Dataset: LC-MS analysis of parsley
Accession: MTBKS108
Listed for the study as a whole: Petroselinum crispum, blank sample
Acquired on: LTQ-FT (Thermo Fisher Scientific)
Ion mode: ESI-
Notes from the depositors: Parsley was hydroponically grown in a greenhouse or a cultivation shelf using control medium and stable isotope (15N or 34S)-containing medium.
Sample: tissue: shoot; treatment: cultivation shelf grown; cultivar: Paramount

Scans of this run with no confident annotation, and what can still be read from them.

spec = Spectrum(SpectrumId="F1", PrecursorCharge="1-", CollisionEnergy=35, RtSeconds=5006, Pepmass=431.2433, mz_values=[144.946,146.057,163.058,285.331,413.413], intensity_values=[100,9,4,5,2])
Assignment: The ion is C25H35O6-. A better scan would help confirm this. Much of the strong signal is not assigned to this ion.

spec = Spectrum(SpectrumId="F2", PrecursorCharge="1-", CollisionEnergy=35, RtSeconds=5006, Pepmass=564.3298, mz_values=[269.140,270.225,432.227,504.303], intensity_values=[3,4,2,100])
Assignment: Ion formula probably C27H51NO9P-. A better scan would help confirm this. Much of the strong signal is not assigned to this ion.

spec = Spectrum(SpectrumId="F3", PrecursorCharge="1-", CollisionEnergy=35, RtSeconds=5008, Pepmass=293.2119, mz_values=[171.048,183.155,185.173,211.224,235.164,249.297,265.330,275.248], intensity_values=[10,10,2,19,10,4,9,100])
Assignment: Ion formula probably C18H29O3-. A better scan would help confirm this. Much of the strong signal is not assigned to this ion.

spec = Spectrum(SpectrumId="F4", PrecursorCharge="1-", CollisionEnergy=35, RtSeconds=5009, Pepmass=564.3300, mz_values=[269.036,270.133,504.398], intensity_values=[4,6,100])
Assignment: Ion formula probably C27H51NO9P-. A better scan would help confirm this. Much of the strong signal is not assigned to this ion.

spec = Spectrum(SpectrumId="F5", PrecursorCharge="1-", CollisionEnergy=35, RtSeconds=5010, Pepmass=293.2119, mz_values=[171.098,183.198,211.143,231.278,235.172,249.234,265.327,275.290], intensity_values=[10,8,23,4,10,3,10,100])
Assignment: Ion formula probably C18H29O3-. A better scan would help confirm this. Much of the strong signal is not assigned to this ion.

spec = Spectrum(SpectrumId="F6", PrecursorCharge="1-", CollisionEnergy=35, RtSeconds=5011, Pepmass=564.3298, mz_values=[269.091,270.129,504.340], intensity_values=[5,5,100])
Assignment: Ion formula probably C27H51NO9P-. A better scan would help confirm this. Much of the strong signal is not assigned to this ion.

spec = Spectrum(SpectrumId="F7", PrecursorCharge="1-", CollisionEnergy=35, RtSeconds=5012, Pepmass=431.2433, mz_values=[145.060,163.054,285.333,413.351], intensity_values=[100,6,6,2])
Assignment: Ion formula probably C25H35O6-. A better scan would help confirm this. Much of the strong signal is not assigned to this ion.

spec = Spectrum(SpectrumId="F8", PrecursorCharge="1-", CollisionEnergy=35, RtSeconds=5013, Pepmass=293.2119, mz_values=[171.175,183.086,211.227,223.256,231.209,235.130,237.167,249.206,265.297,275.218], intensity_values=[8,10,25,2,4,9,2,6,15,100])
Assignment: Ion formula probably C18H29O3-. A better scan would help confirm this. Much of the strong signal is not assigned to this ion.

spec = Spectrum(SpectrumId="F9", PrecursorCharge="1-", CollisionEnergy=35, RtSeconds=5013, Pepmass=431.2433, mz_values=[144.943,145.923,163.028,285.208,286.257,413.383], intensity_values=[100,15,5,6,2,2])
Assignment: Ion formula probably C25H35O6-. A better scan would help confirm this. Much of the strong signal is not assigned to this ion.

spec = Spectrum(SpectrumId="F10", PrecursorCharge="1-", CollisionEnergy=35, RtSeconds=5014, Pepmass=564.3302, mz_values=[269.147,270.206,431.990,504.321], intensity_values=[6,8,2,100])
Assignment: Ion formula probably C27H51NO9P-. A better scan would help confirm this. Estimated probability 0.72.

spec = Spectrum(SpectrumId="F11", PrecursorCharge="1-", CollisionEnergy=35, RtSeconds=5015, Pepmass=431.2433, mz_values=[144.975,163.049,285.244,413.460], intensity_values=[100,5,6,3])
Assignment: Ion formula probably C25H35O6-. A better scan would help confirm this. Much of the strong signal is not assigned to this ion.

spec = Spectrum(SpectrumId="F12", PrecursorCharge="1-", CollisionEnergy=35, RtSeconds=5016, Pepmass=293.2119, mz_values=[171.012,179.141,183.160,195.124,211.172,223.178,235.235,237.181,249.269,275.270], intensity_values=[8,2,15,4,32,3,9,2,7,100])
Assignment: Ion formula probably C18H29O3-. A better scan would help confirm this. Much of the strong signal is not assigned to this ion.

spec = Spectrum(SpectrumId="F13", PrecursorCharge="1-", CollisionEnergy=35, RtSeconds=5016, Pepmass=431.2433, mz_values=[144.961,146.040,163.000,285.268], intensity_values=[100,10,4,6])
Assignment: Ion formula probably C25H35O6-. A better scan would help confirm this. Much of the strong signal is not assigned to this ion.

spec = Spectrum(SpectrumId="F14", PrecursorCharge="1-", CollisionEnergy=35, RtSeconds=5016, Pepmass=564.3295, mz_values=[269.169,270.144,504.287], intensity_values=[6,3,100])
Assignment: Ion formula probably C27H51NO9P-. A better scan would help confirm this. Estimated probability 0.72.
Fragment ions: 504.287 = C25H45O8P-•

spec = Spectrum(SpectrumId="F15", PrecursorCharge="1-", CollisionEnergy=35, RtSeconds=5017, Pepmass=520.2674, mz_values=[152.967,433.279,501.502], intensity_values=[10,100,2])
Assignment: Ion formula probably C24H43NO9P-. A better scan would help confirm this.
